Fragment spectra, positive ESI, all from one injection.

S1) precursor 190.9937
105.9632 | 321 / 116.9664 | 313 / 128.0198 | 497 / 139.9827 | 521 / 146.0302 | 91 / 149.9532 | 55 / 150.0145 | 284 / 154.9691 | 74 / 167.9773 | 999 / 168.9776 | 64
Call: Likely inorganic or metal-containing ion. (p = 0.80). RT 10 s.

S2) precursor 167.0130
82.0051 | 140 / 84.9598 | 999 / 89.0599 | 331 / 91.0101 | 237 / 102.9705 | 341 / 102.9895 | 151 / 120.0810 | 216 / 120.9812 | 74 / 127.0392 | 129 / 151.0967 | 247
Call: Likely calcium adduct ion: CaC5H7N2O2+. A better scan would help confirm this. (p = 0.84). RT 14 s.

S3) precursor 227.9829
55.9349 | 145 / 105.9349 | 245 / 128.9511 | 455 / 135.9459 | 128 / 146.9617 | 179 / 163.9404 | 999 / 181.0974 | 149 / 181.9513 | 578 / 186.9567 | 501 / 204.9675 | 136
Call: Likely inorganic or metal-containing ion. (p = 0.80). RT 15 s.

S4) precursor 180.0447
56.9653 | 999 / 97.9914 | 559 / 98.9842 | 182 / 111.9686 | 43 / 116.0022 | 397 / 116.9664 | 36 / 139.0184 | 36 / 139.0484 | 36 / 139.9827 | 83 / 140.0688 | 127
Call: Likely calcium adduct ion: CaC6H10N3O+. (p = 0.73). RT 17 s.

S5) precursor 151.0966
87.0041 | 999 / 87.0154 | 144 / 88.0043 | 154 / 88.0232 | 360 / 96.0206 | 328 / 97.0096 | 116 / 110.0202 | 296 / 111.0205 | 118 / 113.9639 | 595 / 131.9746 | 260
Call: Ion formula probably C6H15O4+. Some main peaks are unassigned, so the spectrum may be mixed. RT 17 s.

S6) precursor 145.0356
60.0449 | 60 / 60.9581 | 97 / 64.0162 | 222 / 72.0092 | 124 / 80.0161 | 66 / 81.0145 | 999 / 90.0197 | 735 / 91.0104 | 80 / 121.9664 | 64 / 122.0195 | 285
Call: No formula scored well. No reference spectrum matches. RT 20 s.

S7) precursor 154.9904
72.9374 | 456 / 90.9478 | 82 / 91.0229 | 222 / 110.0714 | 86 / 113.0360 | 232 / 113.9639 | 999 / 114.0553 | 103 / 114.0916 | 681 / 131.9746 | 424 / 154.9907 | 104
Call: Likely iron adduct ion: FeC4H7N2O+. (p = 0.92). RT 23 s.

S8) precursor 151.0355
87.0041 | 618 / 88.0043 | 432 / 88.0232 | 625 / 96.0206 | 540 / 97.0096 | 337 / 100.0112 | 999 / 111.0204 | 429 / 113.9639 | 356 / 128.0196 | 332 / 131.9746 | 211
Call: Likely magnesium adduct ion: MgC5H7N2O2+. A better scan would help confirm this. (p = 0.77). RT 23 s.

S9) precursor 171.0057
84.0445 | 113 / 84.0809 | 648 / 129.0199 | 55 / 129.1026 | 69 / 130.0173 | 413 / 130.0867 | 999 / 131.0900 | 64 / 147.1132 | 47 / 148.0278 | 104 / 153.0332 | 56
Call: No formula scored well. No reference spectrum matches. RT 24 s.

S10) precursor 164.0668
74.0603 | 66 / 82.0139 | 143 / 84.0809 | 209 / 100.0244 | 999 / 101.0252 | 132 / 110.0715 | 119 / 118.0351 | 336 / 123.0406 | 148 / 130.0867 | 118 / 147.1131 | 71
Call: Likely magnesium adduct ion: MgC6H10N3O+. (p = 0.87). RT 24 s.

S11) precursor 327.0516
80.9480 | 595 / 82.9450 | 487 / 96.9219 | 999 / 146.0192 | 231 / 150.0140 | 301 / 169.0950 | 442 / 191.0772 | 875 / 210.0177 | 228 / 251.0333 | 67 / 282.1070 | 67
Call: Likely inorganic or metal-containing ion. A better scan would help confirm this. (p = 0.78). RT 27 s.

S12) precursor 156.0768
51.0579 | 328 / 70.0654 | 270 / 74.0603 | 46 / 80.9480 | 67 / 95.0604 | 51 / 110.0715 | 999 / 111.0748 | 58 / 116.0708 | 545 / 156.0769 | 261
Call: [M+H]+ of C6H9N3O2; probably histidine, NC(Cc1c[nH]cn1)C(=O)O or a near isomer. Class: Carboxylic acids and derivatives. (p = 0.74). RT 28 s.
Structure candidates for C6H9N3O2 [M+H]+, most likely first: histidine, NC(Cc1c[nH]cn1)C(=O)O (0.46); none of these (0.54)
Peak assignments: 70.0654 = C4H8N+ loss of C2H2N2O2; 74.0603 = C3H8NO+ loss of C3H2N2O; 95.0604 = C5H7N2+ loss of CH3NO2; 110.0715 = C5H8N3+ loss of CH2O2; 116.0708 = C5H10NO2+ loss of CN2; 156.0769 = C6H10N3O2+ (precursor)

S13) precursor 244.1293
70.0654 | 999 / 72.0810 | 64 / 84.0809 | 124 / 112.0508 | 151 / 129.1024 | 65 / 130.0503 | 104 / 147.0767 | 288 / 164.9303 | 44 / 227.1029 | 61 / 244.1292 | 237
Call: [M+H]+ of C10H17N3O4; probably Pro-Gln, NC(=O)CCC(NC(=O)C1CCCN1)C(=O)O or a near isomer. Class: Carboxylic acids and derivatives. (p = 0.81). RT 30 s.
Structure candidates for C10H17N3O4 [M+H]+, most likely first: Pro-Gln, NC(=O)CCC(NC(=O)C1CCCN1)C(=O)O (0.81); none of these (0.19)
Peak assignments: 70.0654 = C4H8N+; 72.0810 = C4H10N+; 84.0809 = C5H10N+; 112.0508 = C4H6N3O+; 129.1024 = C6H13N2O+; 130.0503 = C5H8NO3+; 147.0767 = C5H11N2O3+ loss of C5H7NO; 227.1029 = C10H15N2O4+ loss of NH3; 244.1292 = C10H18N3O4+ (precursor)

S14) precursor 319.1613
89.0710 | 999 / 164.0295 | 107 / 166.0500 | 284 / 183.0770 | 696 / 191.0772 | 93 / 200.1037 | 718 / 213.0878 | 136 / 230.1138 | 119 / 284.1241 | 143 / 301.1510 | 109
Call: Tentatively Ala-Gln-Thr, CC(N)C(=O)NC(CCC(N)=O)C(=O)NC(C(=O)O)C(C)O or a related isomer (C12H22N4O6, [M+H]+). Class: Polypeptides. (p = 0.51). RT 31 s.
Structure candidates for C12H22N4O6 [M+H]+, most likely first: Ala-Gln-Thr, CC(N)C(=O)NC(CCC(N)=O)C(=O)NC(C(=O)O)C(C)O (0.22); none of these (0.78)
Peak assignments: 89.0710 = C3H9N2O+; 164.0295 = C3H6N3O5+; 166.0500 = C8H8NO3+; 183.0770 = C8H11N2O3+; 191.0772 = C5H11N4O4+; 200.1037 = C8H14N3O3+; 213.0878 = C9H13N2O4+; 230.1138 = C9H16N3O4+ loss of C3H7NO2; 284.1241 = C12H18N3O5+ loss of H2O + NH3; 301.1510 = C12H21N4O5+ loss of H2O

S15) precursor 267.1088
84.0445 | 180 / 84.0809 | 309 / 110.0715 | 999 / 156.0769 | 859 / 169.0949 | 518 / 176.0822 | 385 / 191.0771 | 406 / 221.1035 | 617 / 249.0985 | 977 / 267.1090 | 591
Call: Tentatively O=C1CCC(C(=O)NC(Cc2cnc[nH]2)C(=O)O)N1 or a related isomer (C11H14N4O4, [M+H]+). Class: Carboxylic acids and derivatives. (p = 0.51). RT 31 s.
Structure candidates for C11H14N4O4 [M+H]+, most likely first: O=C1CCC(C(=O)NC(Cc2cnc[nH]2)C(=O)O)N1 (0.28); none of these (0.72)
Peak assignments: 84.0445 = C4H6NO+; 84.0809 = C5H10N+; 110.0715 = C5H8N3+; 156.0769 = C6H10N3O2+; 176.0822 = C9H10N3O+ loss of C2H5NO3; 191.0771 = C5H11N4O4+ loss of C6H4; 221.1035 = C10H13N4O2+ loss of CH2O2; 249.0985 = C11H13N4O3+ loss of H2O; 267.1090 = C11H15N4O4+ (precursor)

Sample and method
Sample origin: Staphylococcus aureus
Mass spectrometer: Q Exactive
Preparation in this study: Culture supernatant sampled every 30 min; reverse-phase C18 LC-MS/MS on a Q Exactive, electrospray positive mode.
Material: culture supernatant
Time: 120 min
Method: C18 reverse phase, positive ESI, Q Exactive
Medium: cation-adjusted Mueller-Hinton broth
Strain: USA300
Project: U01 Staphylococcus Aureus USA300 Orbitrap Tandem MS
Tags: RPMI, CA-MHB, Exometabolomics
MassIVE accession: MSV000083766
